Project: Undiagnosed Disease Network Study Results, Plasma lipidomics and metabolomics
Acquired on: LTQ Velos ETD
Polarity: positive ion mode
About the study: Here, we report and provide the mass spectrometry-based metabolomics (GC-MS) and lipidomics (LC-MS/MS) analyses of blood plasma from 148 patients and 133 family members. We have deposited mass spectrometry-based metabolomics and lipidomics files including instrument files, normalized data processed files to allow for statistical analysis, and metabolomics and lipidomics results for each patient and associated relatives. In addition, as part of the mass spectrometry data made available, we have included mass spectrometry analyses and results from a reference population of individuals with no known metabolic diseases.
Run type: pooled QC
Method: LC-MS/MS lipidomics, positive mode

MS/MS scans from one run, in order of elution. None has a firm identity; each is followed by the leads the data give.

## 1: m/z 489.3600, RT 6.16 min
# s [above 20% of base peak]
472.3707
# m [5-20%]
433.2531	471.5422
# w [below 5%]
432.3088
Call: Ion formula probably C26H50NO7+. What was isolated is the M+1 isotope of that ion.

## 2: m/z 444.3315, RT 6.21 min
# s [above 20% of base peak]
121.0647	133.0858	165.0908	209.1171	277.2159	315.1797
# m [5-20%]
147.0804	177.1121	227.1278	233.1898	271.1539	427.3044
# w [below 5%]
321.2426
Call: [M+NH4]+ of C24H42O6, probably CC(C)(C)CC(C)(C)c1ccc(OCCOCCOCCOCCOCCO)cc1. Class: Benzene and substituted derivatives. (p = 0.71).
Structure candidates for C24H42O6 [M+NH4]+, most likely first: CC(C)(C)CC(C)(C)c1ccc(OCCOCCOCCOCCOCCO)cc1: 71% | CCCCCC(C)(C)c1ccc(OCCOCCOCCOCCOCCO)cc1: 4% | none of these: 25%
Fragment ions: 121.0647 C8H9O+ | 147.0804 C10H11O+ | 165.0908 C10H13O2+ | 209.1171 C12H17O3+ | 227.1278 C12H19O4+ | 233.1898 C16H25O+ (*CCOc1ccc(C(C)(C)CC(C)(C)C)cc1) | 271.1539 C14H23O5+ | 315.1797 C16H27O6+ (*c1ccc(OCCOCCOCCOCCOCCO)cc1) | 427.3044 C24H43O6+ loss of NH3

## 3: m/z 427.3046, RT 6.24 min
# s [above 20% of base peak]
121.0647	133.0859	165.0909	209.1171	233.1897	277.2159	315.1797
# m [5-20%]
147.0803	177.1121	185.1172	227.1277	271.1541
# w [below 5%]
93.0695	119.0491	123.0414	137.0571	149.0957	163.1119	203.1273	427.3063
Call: Tentatively CC(C)(C)CC(C)(C)c1ccc(OCCOCCOCCOCCOCCO)cc1 (C24H42O6, [M+H]+). Class: Benzene and substituted derivatives. (p = 0.69).
Structure candidates for C24H42O6 [M+H]+, most likely first: CC(C)(C)CC(C)(C)c1ccc(OCCOCCOCCOCCOCCO)cc1: 69% | CCCCCC(C)(C)c1ccc(OCCOCCOCCOCCOCCO)cc1: 4% | none of these: 27%
Fragment ions: 121.0647 C8H9O+ | 147.0803 C10H11O+ | 165.0909 C10H13O2+ | 185.1172 C10H17O3+ | 209.1171 C12H17O3+ | 227.1277 C12H19O4+ | 233.1897 C16H25O+ | 271.1541 C14H23O5+ | 277.2159 C18H29O2+ | 315.1797 C16H27O6+ | 427.3063 C24H43O6+ precursor
